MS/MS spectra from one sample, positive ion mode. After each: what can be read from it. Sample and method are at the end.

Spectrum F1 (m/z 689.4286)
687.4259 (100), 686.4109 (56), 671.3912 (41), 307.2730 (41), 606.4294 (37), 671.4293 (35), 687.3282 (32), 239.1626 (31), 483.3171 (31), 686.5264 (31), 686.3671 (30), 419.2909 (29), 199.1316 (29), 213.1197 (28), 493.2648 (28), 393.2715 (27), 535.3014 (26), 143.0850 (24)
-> Tentative composition C39H61O10+. This scan alone may not settle the call. Some main peaks are unassigned, so the spectrum may be mixed. RT 350 s.

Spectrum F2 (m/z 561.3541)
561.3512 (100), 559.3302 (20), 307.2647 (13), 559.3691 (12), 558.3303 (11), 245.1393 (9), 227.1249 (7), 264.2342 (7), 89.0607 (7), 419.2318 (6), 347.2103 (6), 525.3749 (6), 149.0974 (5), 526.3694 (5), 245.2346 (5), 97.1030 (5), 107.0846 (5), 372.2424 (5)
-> Neutral losses: HCl to 525.3749. By mass alone: 107.0846 C8H11+. RT 351 s.

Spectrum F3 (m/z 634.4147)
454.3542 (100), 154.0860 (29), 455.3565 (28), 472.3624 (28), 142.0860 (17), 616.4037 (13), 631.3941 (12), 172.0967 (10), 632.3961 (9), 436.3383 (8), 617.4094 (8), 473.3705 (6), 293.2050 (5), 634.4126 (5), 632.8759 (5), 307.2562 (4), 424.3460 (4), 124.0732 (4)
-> Neutral losses: H2O to 616.4037, C6H10O5 to 472.3624. By mass alone: 172.0967 C8H14NO3+, 154.0860 C8H12NO2+, 142.0860 C7H12NO2+. RT 352 s.

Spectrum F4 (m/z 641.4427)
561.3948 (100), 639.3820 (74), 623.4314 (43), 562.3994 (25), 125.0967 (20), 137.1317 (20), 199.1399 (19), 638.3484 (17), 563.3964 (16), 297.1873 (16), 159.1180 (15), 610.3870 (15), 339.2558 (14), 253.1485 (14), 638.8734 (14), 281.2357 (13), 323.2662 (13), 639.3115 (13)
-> Neutral losses: H2O to 623.4314. By mass alone: 137.1317 C10H17+. RT 352 s.

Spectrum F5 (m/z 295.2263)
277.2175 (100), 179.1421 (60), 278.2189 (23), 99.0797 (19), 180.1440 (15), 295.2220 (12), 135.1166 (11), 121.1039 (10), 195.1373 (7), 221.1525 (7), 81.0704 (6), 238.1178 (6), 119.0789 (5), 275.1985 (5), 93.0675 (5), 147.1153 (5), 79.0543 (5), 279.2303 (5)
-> Ion formula C18H31O3+; adduct and structure open. This scan alone may not settle the call. RT 353 s.

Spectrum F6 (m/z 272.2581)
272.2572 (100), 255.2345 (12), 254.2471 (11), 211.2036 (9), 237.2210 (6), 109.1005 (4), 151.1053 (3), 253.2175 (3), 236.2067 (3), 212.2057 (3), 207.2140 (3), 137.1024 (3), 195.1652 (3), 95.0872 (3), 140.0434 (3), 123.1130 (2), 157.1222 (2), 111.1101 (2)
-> Ion formula C16H34NO2+; adduct and structure open. RT 354 s.

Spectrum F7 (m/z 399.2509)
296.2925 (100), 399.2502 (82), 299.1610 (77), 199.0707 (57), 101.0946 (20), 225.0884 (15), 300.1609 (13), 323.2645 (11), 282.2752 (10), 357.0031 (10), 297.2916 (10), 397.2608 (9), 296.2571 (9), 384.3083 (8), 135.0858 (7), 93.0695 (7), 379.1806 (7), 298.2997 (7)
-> Ion formula C18H40O7P+; adduct and structure open. RT 356 s.

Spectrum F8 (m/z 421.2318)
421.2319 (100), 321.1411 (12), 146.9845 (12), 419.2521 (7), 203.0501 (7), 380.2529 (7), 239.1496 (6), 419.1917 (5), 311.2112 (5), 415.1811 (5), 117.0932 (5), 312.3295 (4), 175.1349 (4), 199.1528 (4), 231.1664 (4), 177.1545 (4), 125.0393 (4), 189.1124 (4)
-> Tentative composition C18H39NaO7P+. RT 356 s.

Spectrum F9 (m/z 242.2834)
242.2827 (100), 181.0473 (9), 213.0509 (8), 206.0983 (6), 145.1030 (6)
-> Tentative composition C16H36N+. RT 356 s.

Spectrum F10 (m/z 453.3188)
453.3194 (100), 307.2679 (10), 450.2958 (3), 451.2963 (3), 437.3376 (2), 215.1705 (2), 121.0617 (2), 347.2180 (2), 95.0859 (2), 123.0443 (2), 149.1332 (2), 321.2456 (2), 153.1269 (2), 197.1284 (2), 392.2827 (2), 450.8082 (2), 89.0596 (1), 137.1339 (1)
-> Tentative composition C24H46NaO6+. RT 357 s.

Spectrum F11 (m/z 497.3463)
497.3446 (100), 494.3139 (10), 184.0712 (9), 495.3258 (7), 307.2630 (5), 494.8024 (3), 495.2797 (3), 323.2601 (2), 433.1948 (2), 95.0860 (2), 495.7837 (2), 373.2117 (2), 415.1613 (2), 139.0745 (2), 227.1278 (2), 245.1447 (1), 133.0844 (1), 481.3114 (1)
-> No annotation. RT 358 s.

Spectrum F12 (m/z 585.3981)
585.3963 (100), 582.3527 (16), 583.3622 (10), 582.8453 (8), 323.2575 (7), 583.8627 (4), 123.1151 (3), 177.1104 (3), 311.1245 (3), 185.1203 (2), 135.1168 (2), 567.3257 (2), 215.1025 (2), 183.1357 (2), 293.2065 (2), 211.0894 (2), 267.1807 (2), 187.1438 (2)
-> By mass alone: 135.1168 C10H15+. RT 358 s.

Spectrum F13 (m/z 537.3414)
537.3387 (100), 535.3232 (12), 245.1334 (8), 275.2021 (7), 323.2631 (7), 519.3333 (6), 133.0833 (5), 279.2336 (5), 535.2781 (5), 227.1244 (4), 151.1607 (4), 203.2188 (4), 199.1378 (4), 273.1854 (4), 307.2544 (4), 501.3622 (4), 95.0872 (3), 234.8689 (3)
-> Tentative composition C30H49O8+. This scan alone may not settle the call. RT 359 s.

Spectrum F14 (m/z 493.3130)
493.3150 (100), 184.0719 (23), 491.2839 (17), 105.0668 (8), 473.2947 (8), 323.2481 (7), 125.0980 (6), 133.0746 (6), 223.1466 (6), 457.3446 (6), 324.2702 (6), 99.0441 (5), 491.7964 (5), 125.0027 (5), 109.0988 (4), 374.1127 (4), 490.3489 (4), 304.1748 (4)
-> By mass alone: 99.0441 C5H7O2+. RT 359 s.

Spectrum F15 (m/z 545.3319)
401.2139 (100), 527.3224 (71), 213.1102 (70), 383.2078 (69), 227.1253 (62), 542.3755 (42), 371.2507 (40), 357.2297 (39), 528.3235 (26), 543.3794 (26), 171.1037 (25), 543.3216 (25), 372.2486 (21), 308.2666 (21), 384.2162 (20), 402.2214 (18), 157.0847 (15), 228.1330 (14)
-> Tentative composition C28H49O10+. RT 359 s.

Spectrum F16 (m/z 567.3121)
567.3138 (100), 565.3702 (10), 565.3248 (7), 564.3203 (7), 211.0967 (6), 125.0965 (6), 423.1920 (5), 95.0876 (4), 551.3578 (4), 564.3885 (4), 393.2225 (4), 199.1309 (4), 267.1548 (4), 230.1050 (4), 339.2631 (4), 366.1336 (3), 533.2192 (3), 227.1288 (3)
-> Tentative composition C28H48NaO10+. This ion alone may not settle the call. RT 360 s.

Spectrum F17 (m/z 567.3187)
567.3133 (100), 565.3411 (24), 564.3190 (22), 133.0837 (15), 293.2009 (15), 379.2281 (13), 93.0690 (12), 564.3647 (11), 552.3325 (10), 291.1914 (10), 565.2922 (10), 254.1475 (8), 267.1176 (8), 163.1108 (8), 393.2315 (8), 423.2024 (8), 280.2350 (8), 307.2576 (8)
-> By mass alone: 93.0690 C7H9+. RT 361 s.

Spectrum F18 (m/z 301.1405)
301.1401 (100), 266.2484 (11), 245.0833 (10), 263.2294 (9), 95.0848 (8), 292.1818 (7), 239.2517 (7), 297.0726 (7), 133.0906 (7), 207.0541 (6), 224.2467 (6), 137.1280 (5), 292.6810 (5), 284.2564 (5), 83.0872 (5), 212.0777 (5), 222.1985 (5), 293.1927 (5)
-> Tentative composition C16H22NaO4+. This scan alone may not settle the call. RT 365 s.

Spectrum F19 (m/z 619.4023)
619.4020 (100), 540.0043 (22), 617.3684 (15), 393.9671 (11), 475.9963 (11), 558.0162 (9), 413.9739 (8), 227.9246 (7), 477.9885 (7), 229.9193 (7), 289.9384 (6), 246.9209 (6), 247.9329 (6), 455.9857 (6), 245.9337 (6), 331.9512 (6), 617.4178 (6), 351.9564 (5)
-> Tentative composition C30H60NaO11+. This scan alone may not settle the call. RT 367 s.

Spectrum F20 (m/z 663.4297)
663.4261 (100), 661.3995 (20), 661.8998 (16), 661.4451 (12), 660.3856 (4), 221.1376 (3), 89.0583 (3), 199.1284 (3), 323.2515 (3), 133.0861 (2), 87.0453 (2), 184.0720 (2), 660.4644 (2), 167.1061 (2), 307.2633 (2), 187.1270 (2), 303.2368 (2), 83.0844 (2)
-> Tentative composition C32H64NaO12+. This ion alone may not settle the call. RT 367 s.

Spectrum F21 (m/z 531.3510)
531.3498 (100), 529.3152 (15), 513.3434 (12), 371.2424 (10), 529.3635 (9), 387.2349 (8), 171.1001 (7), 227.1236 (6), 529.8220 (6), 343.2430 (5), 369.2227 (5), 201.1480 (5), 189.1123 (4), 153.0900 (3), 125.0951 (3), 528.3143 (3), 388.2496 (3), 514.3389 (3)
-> Tentative composition C26H52NaO9+. This ion alone may not settle the call. RT 368 s.

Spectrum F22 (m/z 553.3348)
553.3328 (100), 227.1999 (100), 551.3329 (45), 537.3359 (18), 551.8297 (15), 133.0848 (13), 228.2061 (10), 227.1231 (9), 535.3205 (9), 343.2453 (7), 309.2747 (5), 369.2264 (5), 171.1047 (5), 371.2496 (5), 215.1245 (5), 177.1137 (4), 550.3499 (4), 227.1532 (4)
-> Tentative composition C30H49O9+. This scan alone may not settle the call. Confidence 0.76. RT 368 s.
Peak formulas, by exact mass: 553.3328: C30H49O9+ (precursor); 369.2264: C20H33O6+; 343.2453: C19H35O5+; 227.1999: C14H27O2+; 133.0848: C6H13O3+

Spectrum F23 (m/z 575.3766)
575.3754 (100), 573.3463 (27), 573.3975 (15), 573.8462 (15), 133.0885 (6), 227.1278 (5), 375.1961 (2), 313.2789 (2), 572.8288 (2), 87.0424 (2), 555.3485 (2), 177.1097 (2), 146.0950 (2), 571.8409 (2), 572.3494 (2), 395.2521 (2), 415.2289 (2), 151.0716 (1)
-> Tentative composition C28H56NaO10+. This scan alone may not settle the call. RT 368 s.

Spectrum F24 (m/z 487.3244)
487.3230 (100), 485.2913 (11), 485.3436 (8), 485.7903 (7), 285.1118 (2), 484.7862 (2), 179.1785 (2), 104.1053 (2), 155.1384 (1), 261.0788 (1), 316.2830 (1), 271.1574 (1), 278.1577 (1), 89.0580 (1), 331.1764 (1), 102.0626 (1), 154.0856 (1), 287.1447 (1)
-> Tentative composition C24H48NaO8+. This ion alone may not settle the call. RT 368 s.

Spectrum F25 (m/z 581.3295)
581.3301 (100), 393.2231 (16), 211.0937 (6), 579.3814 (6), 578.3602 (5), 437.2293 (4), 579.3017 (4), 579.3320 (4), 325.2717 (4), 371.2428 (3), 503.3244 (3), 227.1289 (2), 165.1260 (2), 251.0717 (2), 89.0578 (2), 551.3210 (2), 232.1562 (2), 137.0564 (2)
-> Tentative composition C29H50NaO10+. RT 369 s.
Peak formulas, by exact mass: 581.3301: C29H50NaO10+ (precursor); 393.2231: C20H34NaO6+; 371.2428: C20H35O6+; 325.2717: C20H37O3+; 251.0717: C7H16NaO8+; 211.0937: C9H16NaO4+; 165.1260: C11H17O+; 137.0564: C6H10NaO2+
